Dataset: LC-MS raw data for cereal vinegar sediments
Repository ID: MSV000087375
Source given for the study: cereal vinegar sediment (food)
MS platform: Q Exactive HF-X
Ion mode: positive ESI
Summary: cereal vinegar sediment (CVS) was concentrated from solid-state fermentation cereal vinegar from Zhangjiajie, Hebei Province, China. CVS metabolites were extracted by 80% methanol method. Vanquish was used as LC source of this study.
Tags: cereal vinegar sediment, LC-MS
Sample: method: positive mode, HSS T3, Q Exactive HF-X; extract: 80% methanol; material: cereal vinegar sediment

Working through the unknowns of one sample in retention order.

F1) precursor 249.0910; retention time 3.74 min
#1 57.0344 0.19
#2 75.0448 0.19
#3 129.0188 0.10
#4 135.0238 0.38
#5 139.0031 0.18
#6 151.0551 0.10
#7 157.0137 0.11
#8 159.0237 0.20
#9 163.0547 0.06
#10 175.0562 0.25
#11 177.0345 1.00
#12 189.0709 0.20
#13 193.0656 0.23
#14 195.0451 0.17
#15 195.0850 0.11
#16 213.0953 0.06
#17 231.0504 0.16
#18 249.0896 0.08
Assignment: Mass differences fit C2H4O2 to 189.0709. Ranked ion formulas (unconfirmed): C17H13O2+ (63% of fragment height). If C17H13O2+: fragments: 195.0451 C13H7O2+, 193.0656 C14H9O+, 189.0709 C15H9+, 163.0547 C13H7+, 151.0551 C12H7+, 57.0344 C3H5O+. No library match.

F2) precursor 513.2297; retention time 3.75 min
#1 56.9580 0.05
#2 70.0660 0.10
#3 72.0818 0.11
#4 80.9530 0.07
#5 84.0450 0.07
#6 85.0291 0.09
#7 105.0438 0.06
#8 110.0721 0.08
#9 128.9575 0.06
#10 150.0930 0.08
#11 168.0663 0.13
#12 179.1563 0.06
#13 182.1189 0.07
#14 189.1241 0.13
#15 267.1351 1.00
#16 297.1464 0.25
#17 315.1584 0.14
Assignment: Mass differences fit C12H20O10 to 189.1241. Small ions: 168.0663 C8H10NO3+, 110.0721 C5H8N3+, 85.0291 C4H5O2+, 84.0450 C4H6NO+, 70.0660 C4H8N+. No confident formula. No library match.

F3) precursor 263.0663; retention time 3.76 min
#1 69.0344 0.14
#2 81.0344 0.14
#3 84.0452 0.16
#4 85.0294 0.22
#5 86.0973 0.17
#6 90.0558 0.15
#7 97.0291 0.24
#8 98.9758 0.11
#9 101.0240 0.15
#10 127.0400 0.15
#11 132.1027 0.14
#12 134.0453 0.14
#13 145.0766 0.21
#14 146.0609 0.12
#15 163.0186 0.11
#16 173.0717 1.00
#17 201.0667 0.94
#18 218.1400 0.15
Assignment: Likely formula C12H10N2O5 ([M+H]+, ion C12H11N2O5+).
Assigned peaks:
  m/z 69.0344 C4H5O+
  m/z 81.0344 C5H5O+
  m/z 84.0452 C4H6NO+
  m/z 85.0294 C4H5O2+
  m/z 97.0291 C5H5O2+
  m/z 101.0240 C4H5O3+
  m/z 127.0400 C6H7O3+
  m/z 145.0766 C9H9N2+
  m/z 146.0609 C9H8NO+
  m/z 173.0717 C10H9N2O+ (loss of C2H2O4)
  m/z 201.0667 C11H9N2O2+ (loss of CH2O3)

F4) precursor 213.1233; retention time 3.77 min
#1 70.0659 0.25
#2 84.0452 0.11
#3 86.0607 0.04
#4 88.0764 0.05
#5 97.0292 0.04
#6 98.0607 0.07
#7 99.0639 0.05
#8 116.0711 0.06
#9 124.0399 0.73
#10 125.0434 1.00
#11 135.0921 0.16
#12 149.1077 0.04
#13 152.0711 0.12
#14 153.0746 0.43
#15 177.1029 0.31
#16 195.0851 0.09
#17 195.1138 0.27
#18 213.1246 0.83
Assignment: Best ion formula, uncertain: C10H17N2O3+.
Assigned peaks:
  m/z 70.0659 C4H8N+
  m/z 84.0452 C4H6NO+
  m/z 86.0607 C4H8NO+
  m/z 88.0764 C4H10NO+
  m/z 98.0607 C5H8NO+
  m/z 116.0711 C5H10NO2+ (loss of C5H7NO)
  m/z 124.0399 C6H6NO2+ (loss of C4H11NO)
  m/z 135.0921 C8H11N2+ (loss of C2H6O3)
  m/z 149.1077 C9H13N2+ (loss of CH2O2 + H2O)
  m/z 152.0711 C8H10NO2+ (loss of C2H7NO)
  m/z 177.1029 C10H13N2O+ (loss of 2 H2O)
  m/z 195.1138 C10H15N2O2+ (loss of H2O)
  m/z 213.1246 C10H17N2O3+ precursor

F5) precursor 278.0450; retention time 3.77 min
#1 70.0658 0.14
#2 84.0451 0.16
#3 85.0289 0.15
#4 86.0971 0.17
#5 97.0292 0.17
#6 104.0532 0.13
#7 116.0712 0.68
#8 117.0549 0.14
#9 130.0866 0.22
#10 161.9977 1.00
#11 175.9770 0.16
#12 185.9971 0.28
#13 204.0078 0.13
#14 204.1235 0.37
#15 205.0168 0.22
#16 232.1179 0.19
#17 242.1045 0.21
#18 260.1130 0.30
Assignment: Small ions: 130.0866 C6H12NO2+, 117.0549 C5H9O3+, 116.0712 C5H10NO2+, 97.0292 C5H5O2+, 86.0971 C5H12N+, 85.0289 C4H5O2+, 84.0451 C4H6NO+, 70.0658 C4H8N+. No confident formula. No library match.

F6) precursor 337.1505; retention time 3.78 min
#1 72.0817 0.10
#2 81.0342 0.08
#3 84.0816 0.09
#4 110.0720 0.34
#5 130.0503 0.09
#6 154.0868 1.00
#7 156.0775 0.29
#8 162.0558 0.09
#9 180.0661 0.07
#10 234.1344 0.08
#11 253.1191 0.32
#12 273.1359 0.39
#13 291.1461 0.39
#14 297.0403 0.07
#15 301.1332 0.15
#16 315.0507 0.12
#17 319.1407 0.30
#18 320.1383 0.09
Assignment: Mass differences fit H2O to 319.1407, CH2O2 to 291.1461, CH2O2 + H2O to 273.1359. Ranked ion formulas (unconfirmed): C15H21N4O5+ (84% of fragment height). If right, neutral C15H20N4O5, [M+H]+. If C15H21N4O5+: peaks explained: 319.1407 C15H19N4O4+, 291.1461 C14H19N4O3+, 273.1359 C14H17N4O2+, 253.1191 C12H17N2O4+, 180.0661 C9H10NO3+, 162.0558 C9H8NO2+, 156.0775 C6H10N3O2+, 154.0868 C8H12NO2+, 130.0503 C5H8NO3+, 110.0720 C5H8N3+, 84.0816 C5H10N+, 81.0342 C5H5O+, 72.0817 C4H10N+. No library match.

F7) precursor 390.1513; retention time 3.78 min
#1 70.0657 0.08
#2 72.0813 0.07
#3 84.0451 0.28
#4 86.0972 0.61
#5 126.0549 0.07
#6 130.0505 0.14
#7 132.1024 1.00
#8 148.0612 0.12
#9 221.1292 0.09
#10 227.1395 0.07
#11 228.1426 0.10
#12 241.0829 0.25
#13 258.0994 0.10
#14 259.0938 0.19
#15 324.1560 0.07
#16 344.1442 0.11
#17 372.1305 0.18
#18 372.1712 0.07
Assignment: Likely formula C15H23N3O9 ([M+H]+, ion C15H24N3O9+).
Assigned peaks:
  m/z 70.0657 C4H8N+
  m/z 72.0813 C4H10N+
  m/z 84.0451 C4H6NO+
  m/z 86.0972 C5H12N+
  m/z 126.0549 C6H8NO2+
  m/z 130.0505 C5H8NO3+
  m/z 132.1024 C6H14NO2+
  m/z 148.0612 C5H10NO4+
  m/z 221.1292 C12H17N2O2+
  m/z 227.1395 C11H19N2O3+
  m/z 241.0829 C10H13N2O5+
  m/z 259.0938 C10H15N2O6+

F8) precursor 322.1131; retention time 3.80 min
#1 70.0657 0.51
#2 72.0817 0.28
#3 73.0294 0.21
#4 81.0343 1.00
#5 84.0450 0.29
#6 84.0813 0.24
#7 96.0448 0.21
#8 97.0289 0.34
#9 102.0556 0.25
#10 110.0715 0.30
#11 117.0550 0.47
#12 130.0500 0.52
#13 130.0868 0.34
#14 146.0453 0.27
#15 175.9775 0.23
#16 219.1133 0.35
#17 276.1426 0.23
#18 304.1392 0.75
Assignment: Best ion formula, uncertain: C12H20NO9+.
Assigned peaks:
  m/z 70.0657 C4H8N+
  m/z 72.0817 C4H10N+
  m/z 73.0294 C3H5O2+
  m/z 81.0343 C5H5O+
  m/z 84.0450 C4H6NO+
  m/z 84.0813 C5H10N+
  m/z 96.0448 C5H6NO+
  m/z 97.0289 C5H5O2+
  m/z 102.0556 C4H8NO2+
  m/z 117.0550 C5H9O3+
  m/z 130.0500 C5H8NO3+
  m/z 130.0868 C6H12NO2+
  m/z 146.0453 C5H8NO4+
